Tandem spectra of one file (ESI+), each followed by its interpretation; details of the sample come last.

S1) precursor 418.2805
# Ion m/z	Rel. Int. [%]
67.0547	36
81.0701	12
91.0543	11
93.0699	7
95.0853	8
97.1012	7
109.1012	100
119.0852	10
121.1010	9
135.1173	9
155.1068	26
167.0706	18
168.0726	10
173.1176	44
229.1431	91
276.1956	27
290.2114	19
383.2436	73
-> Best ion formula, uncertain: C21H40NO7+. Observed at 5.3 min.
Annotated peaks: 67.0547 C5H7+; 81.0701 C6H9+; 91.0543 C7H7+; 93.0699 C7H9+; 95.0853 C7H11+; 97.1012 C7H13+; 109.1012 C8H13+; 119.0852 C9H11+; 121.1010 C9H13+; 135.1173 C10H15+; 155.1068 C9H15O2+; 167.0706 C9H11O3+; 173.1176 C9H17O3+; 229.1431 C12H21O4+; 290.2114 C18H28NO2+; 383.2436 C21H35O6+ (H2O + NH3 lost)

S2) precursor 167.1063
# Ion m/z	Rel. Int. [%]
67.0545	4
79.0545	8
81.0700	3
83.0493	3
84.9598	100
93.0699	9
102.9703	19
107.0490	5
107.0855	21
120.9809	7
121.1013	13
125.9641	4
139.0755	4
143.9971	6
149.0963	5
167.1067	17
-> Composition C10H15O2+; not identified further. A better scan would help confirm this. Some main peaks are unassigned, so the spectrum may be mixed. Observed at 5.3 min.

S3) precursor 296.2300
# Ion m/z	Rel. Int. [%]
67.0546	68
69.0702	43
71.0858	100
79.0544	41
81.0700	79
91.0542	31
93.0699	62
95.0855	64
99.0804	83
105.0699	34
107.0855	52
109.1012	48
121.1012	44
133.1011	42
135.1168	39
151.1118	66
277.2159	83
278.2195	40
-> A weak lead: FA 18:3;O, C18H30O3, [M+H]+. What was isolated is the M+1 isotope of that ion. Estimated probability 0.63. Observed at 5.3 min.

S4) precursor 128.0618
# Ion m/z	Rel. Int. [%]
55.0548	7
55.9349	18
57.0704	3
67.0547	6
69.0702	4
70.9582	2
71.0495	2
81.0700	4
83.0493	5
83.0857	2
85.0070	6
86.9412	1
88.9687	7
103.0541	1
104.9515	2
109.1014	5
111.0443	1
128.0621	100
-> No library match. No formula scored well. By mass alone: 67.0547 C5H7+. Observed at 5.3 min.

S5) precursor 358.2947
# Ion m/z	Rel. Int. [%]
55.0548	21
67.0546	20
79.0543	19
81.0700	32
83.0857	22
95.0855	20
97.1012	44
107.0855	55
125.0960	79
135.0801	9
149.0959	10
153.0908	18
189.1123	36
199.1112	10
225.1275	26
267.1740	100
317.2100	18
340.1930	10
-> Ion C20H40NO4+, likely [M+NH4]+ of C20H36O4; structure open. Estimated probability 0.85. Observed at 5.4 min.
Annotated peaks: 55.0548 C4H7+; 67.0546 C5H7+; 79.0543 C6H7+; 81.0700 C6H9+; 83.0857 C6H11+; 95.0855 C7H11+; 97.1012 C7H13+; 107.0855 C8H11+; 125.0960 C8H13O+; 135.0801 C9H11O+; 149.0959 C10H13O+; 153.0908 C9H13O2+; 189.1123 C9H17O4+

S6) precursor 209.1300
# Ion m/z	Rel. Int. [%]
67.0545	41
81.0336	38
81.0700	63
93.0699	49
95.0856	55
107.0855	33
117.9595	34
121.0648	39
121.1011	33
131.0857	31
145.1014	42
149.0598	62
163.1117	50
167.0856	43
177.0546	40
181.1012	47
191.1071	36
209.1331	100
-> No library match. No formula scored well. By mass alone: 163.1117 C11H15O+, 145.1014 C11H13+, 131.0857 C10H11+, 121.1011 C9H13+, 121.0648 C8H9O+, 107.0855 C8H11+, 95.0856 C7H11+, 93.0699 C7H9+, 81.0700 C6H9+, 81.0336 C5H5O+, 67.0545 C5H7+. Observed at 5.4 min.

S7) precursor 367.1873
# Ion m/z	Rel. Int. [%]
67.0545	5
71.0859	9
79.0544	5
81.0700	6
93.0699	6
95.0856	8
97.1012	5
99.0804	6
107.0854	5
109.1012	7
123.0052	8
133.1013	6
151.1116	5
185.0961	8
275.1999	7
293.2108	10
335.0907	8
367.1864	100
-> Best ion formula, uncertain: C21H28NaO4+. This ion alone may not settle the call. Estimated probability 0.66. Observed at 5.4 min.
Annotated peaks: 67.0545 C5H7+; 71.0859 C5H11+; 79.0544 C6H7+; 81.0700 C6H9+; 93.0699 C7H9+; 95.0856 C7H11+; 97.1012 C7H13+; 99.0804 C6H11O+; 107.0854 C8H11+; 109.1012 C8H13+; 123.0052 C4H4NaO3+; 133.1013 C10H13+; 151.1116 C10H15O+; 185.0961 C13H13O+; 275.1999 C18H27O2+ (C3HNaO2 lost); 367.1864 C21H28NaO4+ (precursor)

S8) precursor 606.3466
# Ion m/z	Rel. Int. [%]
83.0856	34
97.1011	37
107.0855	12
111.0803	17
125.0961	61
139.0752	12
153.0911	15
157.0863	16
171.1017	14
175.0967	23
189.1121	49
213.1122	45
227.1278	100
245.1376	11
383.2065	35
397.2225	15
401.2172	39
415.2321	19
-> Best ion formula, uncertain: C29H52NO12+. Observed at 5.4 min.
Annotated peaks: 83.0856 C6H11+; 97.1011 C7H13+; 107.0855 C8H11+; 111.0803 C7H11O+; 125.0961 C8H13O+; 139.0752 C8H11O2+; 153.0911 C9H13O2+; 157.0863 C8H13O3+; 171.1017 C9H15O3+; 175.0967 C8H15O4+; 189.1121 C9H17O4+; 213.1122 C11H17O4+; 227.1278 C12H19O4+; 245.1376 C12H21O5+; 383.2065 C20H31O7+; 397.2225 C21H33O7+; 401.2172 C20H33O8+; 415.2321 C21H35O8+

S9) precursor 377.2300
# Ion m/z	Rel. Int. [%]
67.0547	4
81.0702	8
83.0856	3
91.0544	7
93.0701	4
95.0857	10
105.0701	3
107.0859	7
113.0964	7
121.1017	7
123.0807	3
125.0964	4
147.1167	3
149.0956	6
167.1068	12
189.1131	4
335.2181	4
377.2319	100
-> Best ion formula, uncertain: C20H34NaO5+. This ion alone may not settle the call. Estimated probability 0.56. Observed at 5.4 min.
Annotated peaks: 67.0547 C5H7+; 81.0702 C6H9+; 83.0856 C6H11+; 91.0544 C7H7+; 93.0701 C7H9+; 95.0857 C7H11+; 105.0701 C8H9+; 107.0859 C8H11+; 113.0964 C7H13O+; 121.1017 C9H13+; 123.0807 C8H11O+; 125.0964 C8H13O+; 147.1167 C11H15+; 149.0956 C10H13O+; 167.1068 C10H15O2+; 189.1131 C9H17O4+; 335.2181 C18H32NaO4+ (C2H2O lost); 377.2319 C20H34NaO5+ (precursor)

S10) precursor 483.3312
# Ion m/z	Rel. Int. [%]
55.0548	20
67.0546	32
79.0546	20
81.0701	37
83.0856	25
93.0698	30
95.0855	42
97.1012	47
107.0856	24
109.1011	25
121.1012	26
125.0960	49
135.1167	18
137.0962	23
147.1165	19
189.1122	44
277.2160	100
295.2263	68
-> Best ion formula, uncertain: C27H47O7+. This ion alone may not settle the call. Estimated probability 0.75. Observed at 5.4 min.
Annotated peaks: 55.0548 C4H7+; 67.0546 C5H7+; 79.0546 C6H7+; 81.0701 C6H9+; 83.0856 C6H11+; 93.0698 C7H9+; 95.0855 C7H11+; 97.1012 C7H13+; 107.0856 C8H11+; 109.1011 C8H13+; 121.1012 C9H13+; 125.0960 C8H13O+; 135.1167 C10H15+; 137.0962 C9H13O+; 147.1165 C11H15+; 189.1122 C9H17O4+; 277.2160 C18H29O2+; 295.2263 C18H31O3+

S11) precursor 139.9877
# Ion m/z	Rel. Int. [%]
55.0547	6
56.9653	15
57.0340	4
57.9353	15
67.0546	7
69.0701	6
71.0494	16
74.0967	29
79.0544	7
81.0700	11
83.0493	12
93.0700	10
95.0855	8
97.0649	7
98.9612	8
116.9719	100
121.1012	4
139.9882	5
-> Likely inorganic or metal-containing ion. Estimated probability 0.80. Observed at 5.4 min.

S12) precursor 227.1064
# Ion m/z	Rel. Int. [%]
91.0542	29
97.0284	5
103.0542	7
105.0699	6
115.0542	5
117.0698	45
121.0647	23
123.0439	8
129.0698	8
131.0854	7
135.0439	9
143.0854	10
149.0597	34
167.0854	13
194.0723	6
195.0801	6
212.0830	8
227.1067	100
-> Tentatively Pinosylvin methyl ether, COc1cc(O)cc(C=Cc2ccccc2)c1 (C15H14O2, [M+H]+). Likely class: Stilbenes. Estimated probability 0.65. Observed at 5.5 min.
Possible structures for C15H14O2 [M+H]+ (probability): Pinosylvin methyl ether, COc1cc(O)cc(C=Cc2ccccc2)c1: 65%; C=C1C(OC)=CC(=O)C1C=Cc1ccccc1: 4%; 5-methoxy-2-[(E)-2-phenylethenyl]phenol, COc1ccc(C=Cc2ccccc2)c(O)c1: 3%; none of these: 28%
Annotated peaks: 91.0542 C7H7+; 97.0284 C5H5O2+; 103.0542 C8H7+; 105.0699 C8H9+; 115.0542 C9H7+; 117.0698 C9H9+; 121.0647 C8H9O+; 123.0439 C7H7O2+; 129.0698 C10H9+ (C5H6O2 lost); 131.0854 C10H11+ (C5H4O2 lost); 135.0439 C8H7O2+ (C7H8 lost); 143.0854 C11H11+ (C4H4O2 lost); 149.0597 C9H9O2+ (C6H6 lost); 167.0854 C13H11+ (C2H4O2 lost); 194.0723 C14H10O+•; 195.0801 C14H11O+ (CH4O lost); 212.0830 C14H12O2+•; 227.1067 C15H15O2+ (precursor)

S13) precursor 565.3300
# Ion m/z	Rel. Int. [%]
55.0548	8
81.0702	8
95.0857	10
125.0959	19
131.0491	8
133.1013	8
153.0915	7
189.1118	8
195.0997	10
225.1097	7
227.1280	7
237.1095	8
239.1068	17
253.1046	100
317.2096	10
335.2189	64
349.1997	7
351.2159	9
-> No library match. No formula scored well. By mass alone: 153.0915 C9H13O2+, 133.1013 C10H13+, 125.0959 C8H13O+, 95.0857 C7H11+, 81.0702 C6H9+. Observed at 5.5 min.

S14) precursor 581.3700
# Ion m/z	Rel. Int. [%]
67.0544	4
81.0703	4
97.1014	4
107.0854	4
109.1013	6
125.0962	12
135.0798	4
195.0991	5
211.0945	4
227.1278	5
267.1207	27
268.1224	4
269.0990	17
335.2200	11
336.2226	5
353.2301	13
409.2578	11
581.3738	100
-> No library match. No formula scored well. By mass alone: 125.0962 C8H13O+, 109.1013 C8H13+, 107.0854 C8H11+, 97.1014 C7H13+, 81.0703 C6H9+, 67.0544 C5H7+. Observed at 5.5 min.

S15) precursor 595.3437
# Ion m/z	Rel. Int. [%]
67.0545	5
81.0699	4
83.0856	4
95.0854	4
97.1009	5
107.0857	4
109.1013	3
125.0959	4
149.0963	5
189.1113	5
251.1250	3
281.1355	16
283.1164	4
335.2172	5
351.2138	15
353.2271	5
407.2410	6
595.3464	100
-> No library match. No formula scored well. By mass alone: 149.0963 C10H13O+, 125.0959 C8H13O+, 109.1013 C8H13+, 107.0857 C8H11+, 97.1009 C7H13+, 95.0854 C7H11+, 83.0856 C6H11+, 81.0699 C6H9+, 67.0545 C5H7+. Observed at 5.5 min.

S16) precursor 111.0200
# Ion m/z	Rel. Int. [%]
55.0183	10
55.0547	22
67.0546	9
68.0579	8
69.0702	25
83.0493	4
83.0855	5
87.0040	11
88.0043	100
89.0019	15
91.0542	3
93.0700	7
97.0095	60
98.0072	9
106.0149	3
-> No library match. No formula scored well. By mass alone: 55.0183 C3H3O+. Observed at 5.6 min.

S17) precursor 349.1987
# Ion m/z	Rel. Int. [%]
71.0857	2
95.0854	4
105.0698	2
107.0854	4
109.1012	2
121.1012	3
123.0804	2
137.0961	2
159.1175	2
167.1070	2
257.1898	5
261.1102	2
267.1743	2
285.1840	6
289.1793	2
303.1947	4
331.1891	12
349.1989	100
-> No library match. No formula scored well. Mass differences fit H2O to 331.1891, CH2O2 to 303.1947, CH2O2 + H2O to 285.1840. By mass alone: 167.1070 C10H15O2+, 137.0961 C9H13O+, 123.0804 C8H11O+, 121.1012 C9H13+, 109.1012 C8H13+, 107.0854 C8H11+, 105.0698 C8H9+, 95.0854 C7H11+, 71.0857 C5H11+. Observed at 5.6 min.

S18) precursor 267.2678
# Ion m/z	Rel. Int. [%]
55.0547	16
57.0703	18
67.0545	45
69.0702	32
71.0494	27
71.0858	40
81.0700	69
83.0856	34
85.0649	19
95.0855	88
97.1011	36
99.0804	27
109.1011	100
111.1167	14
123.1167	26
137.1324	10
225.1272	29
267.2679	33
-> Composition C18H35O+; not identified further. Likely class: Fatty Acyls. Estimated probability 1.00. Observed at 5.6 min.
Annotated peaks: 55.0547 C4H7+; 57.0703 C4H9+; 67.0545 C5H7+; 69.0702 C5H9+; 71.0494 C4H7O+; 71.0858 C5H11+; 81.0700 C6H9+; 83.0856 C6H11+; 85.0649 C5H9O+; 95.0855 C7H11+; 97.1011 C7H13+; 99.0804 C6H11O+; 109.1011 C8H13+; 111.1167 C8H15+; 123.1167 C9H15+; 137.1324 C10H17+; 267.2679 C18H35O+ (precursor)

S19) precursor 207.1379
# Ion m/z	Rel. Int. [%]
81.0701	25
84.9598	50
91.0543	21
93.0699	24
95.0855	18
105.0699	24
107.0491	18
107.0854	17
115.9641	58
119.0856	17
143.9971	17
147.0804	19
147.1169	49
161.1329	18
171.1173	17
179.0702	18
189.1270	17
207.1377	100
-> Best ion formula, uncertain: C13H19O2+. Estimated probability 0.79. Observed at 5.6 min.
Annotated peaks: 81.0701 C6H9+; 91.0543 C7H7+; 93.0699 C7H9+; 95.0855 C7H11+; 105.0699 C8H9+; 107.0491 C7H7O+; 107.0854 C8H11+; 119.0856 C9H11+ (C4H8O2 lost); 147.0804 C10H11O+ (C3H8O lost); 147.1169 C11H15+ (C2H4O2 lost); 161.1329 C12H17+ (CH2O2 lost); 171.1173 C13H15+ (2 H2O lost); 189.1270 C13H17O+ (H2O lost); 207.1377 C13H19O2+ (precursor)

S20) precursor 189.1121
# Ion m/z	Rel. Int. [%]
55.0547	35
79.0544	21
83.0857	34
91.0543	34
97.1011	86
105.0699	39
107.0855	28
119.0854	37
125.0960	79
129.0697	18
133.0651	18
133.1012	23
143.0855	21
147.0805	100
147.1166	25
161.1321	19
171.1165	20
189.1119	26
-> Composition C9H17O4+; not identified further. Estimated probability 0.98. Observed at 5.6 min.
Annotated peaks: 55.0547 C4H7+; 79.0544 C6H7+; 83.0857 C6H11+; 91.0543 C7H7+ (C2H10O4 lost); 97.1011 C7H13+ (C2H4O4 lost); 105.0699 C8H9+ (CH8O4 lost); 107.0855 C8H11+ (CH6O4 lost); 125.0960 C8H13O+ (CH2O2 + H2O lost); 189.1119 C9H17O4+ (precursor)

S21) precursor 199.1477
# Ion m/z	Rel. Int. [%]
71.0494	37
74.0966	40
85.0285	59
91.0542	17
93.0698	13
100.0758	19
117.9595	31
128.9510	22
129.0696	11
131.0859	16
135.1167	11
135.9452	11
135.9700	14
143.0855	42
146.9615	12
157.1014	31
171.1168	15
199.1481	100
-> Composition C15H19+; not identified further. Observed at 5.6 min.

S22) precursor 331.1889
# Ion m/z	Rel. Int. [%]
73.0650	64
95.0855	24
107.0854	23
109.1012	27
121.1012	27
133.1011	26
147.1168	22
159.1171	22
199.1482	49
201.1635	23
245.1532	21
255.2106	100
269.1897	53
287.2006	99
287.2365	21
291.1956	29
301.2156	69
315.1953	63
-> Best ion formula, uncertain: C20H27O4+. A better scan would help confirm this. Estimated probability 0.88. Observed at 5.7 min.
Possible structures for C20H26O4 [M+H]+ (probability): 15-Hydroxy-7-oxodehydroabietic acid, CC(C)(O)c1ccc2c(c1)C(=O)CC1C(C)(C(=O)O)CCCC21C: 22%; CC(C)C1=CC(=O)C2=C(CCC3C(C)(C(=O)O)CCCC23C)C1=O: 7%; C=C1C(=O)C23CCC4C(C)(C(=O)O)CCCC4(C)C2=CCC1(O)C3: 5%; CC(CO)c1ccc2c(c1)C(=O)CC1C(C)(C(=O)O)CCCC21C (in silico): 3%; none of these: 63%
Annotated peaks: 73.0650 C4H9O+; 95.0855 C7H11+; 107.0854 C8H11+; 109.1012 C8H13+; 121.1012 C9H13+; 133.1011 C10H13+; 147.1168 C11H15+; 159.1171 C12H15+; 199.1482 C15H19+; 201.1635 C15H21+; 245.1532 C16H21O2+ (C4H6O2 lost); 269.1897 C19H25O+ (CH2O3 lost); 287.2006 C19H27O2+ (CO2 lost)

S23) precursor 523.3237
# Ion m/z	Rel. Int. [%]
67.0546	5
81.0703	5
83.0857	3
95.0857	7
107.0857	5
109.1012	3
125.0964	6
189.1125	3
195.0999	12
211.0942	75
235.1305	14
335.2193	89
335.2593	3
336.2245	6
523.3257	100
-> Ion C27H48NaO8+, likely [M+Na]+ of C27H48O8; structure open. Estimated probability 0.77. Observed at 5.7 min.
Annotated peaks: 67.0546 C5H7+; 81.0703 C6H9+; 95.0857 C7H11+; 107.0857 C8H11+; 125.0964 C8H13O+; 195.0999 C9H16NaO3+; 211.0942 C9H16NaO4+; 235.1305 C12H20NaO3+; 335.2193 C18H32NaO4+; 523.3257 C27H48NaO8+ (precursor)

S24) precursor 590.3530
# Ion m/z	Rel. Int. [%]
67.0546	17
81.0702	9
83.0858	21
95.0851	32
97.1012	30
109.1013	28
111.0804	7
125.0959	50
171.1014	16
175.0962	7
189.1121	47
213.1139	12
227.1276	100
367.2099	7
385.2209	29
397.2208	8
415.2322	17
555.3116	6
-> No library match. Formula candidates: C29H52NO11+ (score 0.75, explains 90%). Under C29H52NO11+: main product ions: 415.2322 C21H35O8+, 397.2208 C21H33O7+, 385.2209 C20H33O7+, 227.1276 C12H19O4+, 189.1121 C9H17O4+, 175.0962 C8H15O4+, 171.1014 C9H15O3+, 125.0959 C8H13O+, 111.0804 C7H11O+, 109.1013 C8H13+, 97.1012 C7H13+, 95.0851 C7H11+, 83.0858 C6H11+, 81.0702 C6H9+, 67.0546 C5H7+. Observed at 5.7 min.

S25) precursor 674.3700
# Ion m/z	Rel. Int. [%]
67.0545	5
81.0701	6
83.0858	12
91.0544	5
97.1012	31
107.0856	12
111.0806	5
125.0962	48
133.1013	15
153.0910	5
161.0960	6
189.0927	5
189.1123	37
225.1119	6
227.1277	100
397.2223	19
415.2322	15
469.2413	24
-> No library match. Formula candidates: C31H57NNaO13+ (score 0.26, explains 97%). By mass alone: 153.0910 C9H13O2+, 133.1013 C10H13+, 125.0962 C8H13O+, 111.0806 C7H11O+, 107.0856 C8H11+, 97.1012 C7H13+, 91.0544 C7H7+, 83.0858 C6H11+, 81.0701 C6H9+, 67.0545 C5H7+. Observed at 5.8 min.

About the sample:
Mass spectrometer: Q Exactive
Preparation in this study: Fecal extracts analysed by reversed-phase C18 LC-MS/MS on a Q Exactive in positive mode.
Run type: medium control
Study: ONR Primary - Rat - fecal
